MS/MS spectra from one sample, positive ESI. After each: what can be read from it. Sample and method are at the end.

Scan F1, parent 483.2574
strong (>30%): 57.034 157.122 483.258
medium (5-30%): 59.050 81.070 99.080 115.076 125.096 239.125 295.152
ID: Likely formula C23H40O9 ([M+Na]+, ion C23H40NaO9+). This scan alone may not settle the call. (p = 0.91). Observed at 4.7 min.
Assigned peaks: 57.034 C3H5O+; 59.050 C3H7O+; 81.070 C6H9+; 99.080 C6H11O+; 115.076 C6H11O2+; 125.096 C8H13O+; 157.122 C9H17O2+; 239.125 C11H20NaO4+; 295.152 C14H24NaO5+ (loss of C9H16O4); 483.258 C23H40NaO9+ (precursor)

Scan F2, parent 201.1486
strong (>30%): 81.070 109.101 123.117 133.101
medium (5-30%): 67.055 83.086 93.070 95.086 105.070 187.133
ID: Likely formula C11H20O3 ([M+H]+, ion C11H21O3+). (p = 0.78). Observed at 4.2 min.
Assigned peaks: 67.055 C5H7+ (loss of C6H14O3); 81.070 C6H9+ (loss of C5H12O3); 83.086 C6H11+ (loss of C5H10O3); 93.070 C7H9+ (loss of C4H12O3); 95.086 C7H11+ (loss of C4H10O3); 105.070 C8H9+ (loss of C3H12O3); 109.101 C8H13+ (loss of C3H8O3); 123.117 C9H15+ (loss of C2H6O3); 133.101 C10H13+ (loss of CH8O3); 187.133 C10H19O3+ (loss of CH2)

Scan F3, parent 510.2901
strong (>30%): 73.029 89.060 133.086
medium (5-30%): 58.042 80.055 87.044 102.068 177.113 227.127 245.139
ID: Likely formula C23H40O11 ([M+NH4]+, ion C23H44NO11+). This scan alone may not settle the call. (p = 0.78). Observed at 3.6 min.
Assigned peaks: 73.029 C3H5O2+; 87.044 C4H7O2+; 89.060 C4H9O2+; 133.086 C6H13O3+; 177.113 C8H17O4+; 227.127 C12H19O4+; 245.139 C12H21O5+

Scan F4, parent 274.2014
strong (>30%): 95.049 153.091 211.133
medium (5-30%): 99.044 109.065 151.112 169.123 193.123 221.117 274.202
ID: Formula candidates: C14H28NO4+ (score 0.48, explains 48%). Small ions: 169.123 C10H17O2+, 99.044 C5H7O2+. Observed at 2.1 min.

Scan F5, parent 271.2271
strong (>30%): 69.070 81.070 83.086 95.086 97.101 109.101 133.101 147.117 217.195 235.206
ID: Composition C16H31O3+; not identified further. (p = 1.00). Observed at 5.0 min.
Assigned peaks: 69.070 C5H9+; 81.070 C6H9+ (loss of C10H22O3); 83.086 C6H11+ (loss of C10H20O3); 95.086 C7H11+ (loss of C9H20O3); 97.101 C7H13+ (loss of C9H18O3); 109.101 C8H13+ (loss of C8H18O3); 133.101 C10H13+ (loss of C6H18O3); 147.117 C11H15+ (loss of C5H16O3); 217.195 C16H25+ (loss of 3 H2O); 235.206 C16H27O+ (loss of 2 H2O)

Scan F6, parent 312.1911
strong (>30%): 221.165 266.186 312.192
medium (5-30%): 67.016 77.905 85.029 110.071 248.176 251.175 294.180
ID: Tentative composition C15H26N3O4+. The call may need more than this one scan. (p = 0.55). Observed at 1.6 min.
Assigned peaks: 85.029 C4H5O2+; 110.071 C5H8N3+; 221.165 C13H21N2O+ (loss of C2H5NO3); 248.176 C14H22N3O+ (loss of CH2O2 + H2O); 266.186 C14H24N3O2+ (loss of CH2O2); 312.192 C15H26N3O4+ (precursor)

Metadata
Organism or sample type: Homo sapiens
MS platform: Q Exactive
Material: skin swab
Study: Pharm vs Control Skin study
Repository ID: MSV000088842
